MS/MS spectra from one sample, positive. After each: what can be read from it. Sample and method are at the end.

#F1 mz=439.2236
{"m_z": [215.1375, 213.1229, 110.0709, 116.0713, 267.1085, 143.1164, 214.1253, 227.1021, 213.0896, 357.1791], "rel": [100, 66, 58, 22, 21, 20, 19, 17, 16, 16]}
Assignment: By mass alone: 110.0709 C5H8N3+. Observed at 3.3 min.

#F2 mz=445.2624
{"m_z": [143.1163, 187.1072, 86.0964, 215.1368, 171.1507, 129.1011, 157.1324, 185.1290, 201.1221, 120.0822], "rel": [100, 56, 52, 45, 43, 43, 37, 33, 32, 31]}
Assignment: Likely formula C20H36N4O7 ([M+H]+, ion C20H37N4O7+). This scan alone may not settle the call. Observed at 3.3 min.
Peak assignments: 201.1221 = C9H17N2O3+; 187.1072 = C8H15N2O3+; 157.1324 = C8H17N2O+; 143.1163 = C7H15N2O+; 129.1011 = C6H13N2O+; 86.0964 = C5H12N+

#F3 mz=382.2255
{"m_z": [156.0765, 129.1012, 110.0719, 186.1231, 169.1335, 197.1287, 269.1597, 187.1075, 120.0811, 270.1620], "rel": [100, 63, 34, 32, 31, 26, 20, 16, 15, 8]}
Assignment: No annotation. Observed at 3.3 min.

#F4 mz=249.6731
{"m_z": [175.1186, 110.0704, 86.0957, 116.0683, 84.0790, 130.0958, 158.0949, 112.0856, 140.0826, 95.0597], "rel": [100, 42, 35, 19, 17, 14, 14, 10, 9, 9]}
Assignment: Unknown. Observed at 3.3 min.

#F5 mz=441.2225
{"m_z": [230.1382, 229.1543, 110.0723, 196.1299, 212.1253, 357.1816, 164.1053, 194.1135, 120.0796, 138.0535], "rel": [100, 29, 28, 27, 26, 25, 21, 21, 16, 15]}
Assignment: By mass alone: 120.0796 C8H10N+. Observed at 3.3 min.

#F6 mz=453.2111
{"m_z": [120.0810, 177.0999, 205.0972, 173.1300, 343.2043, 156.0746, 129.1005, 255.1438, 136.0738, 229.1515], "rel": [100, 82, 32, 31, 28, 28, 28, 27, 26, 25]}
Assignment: Tentative composition C24H29N4O5+. Observed at 3.4 min.

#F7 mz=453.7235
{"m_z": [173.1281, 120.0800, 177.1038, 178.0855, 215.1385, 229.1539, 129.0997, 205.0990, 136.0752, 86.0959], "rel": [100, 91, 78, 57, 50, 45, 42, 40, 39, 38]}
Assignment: By mass alone: 136.0752 C8H10NO+, 120.0800 C8H10N+, 86.0959 C5H12N+. Observed at 3.4 min.

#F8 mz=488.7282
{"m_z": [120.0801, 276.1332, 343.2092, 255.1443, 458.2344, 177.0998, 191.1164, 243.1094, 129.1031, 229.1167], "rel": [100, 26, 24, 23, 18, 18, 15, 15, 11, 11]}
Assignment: By mass alone: 120.0801 C8H10N+. Observed at 3.4 min.

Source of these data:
Sample origin: Mus musculus
Acquired on: maXis
Study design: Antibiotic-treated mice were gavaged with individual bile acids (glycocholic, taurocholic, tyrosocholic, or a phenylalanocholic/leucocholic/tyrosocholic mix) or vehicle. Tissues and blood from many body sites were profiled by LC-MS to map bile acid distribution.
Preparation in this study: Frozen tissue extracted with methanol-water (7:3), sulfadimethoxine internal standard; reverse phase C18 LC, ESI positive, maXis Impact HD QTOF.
This injection: treatment: gavage of Glycocholic acid; method: C18 reverse phase, ESI positive, maXis Impact HD; health: healthy; extract: methanol-water (7:3); material: duodenum; background: antibiotic treated (ampicillin, vancomycin, neomycin, metronidazole)
Project: Antibiotic Mice All Tissue
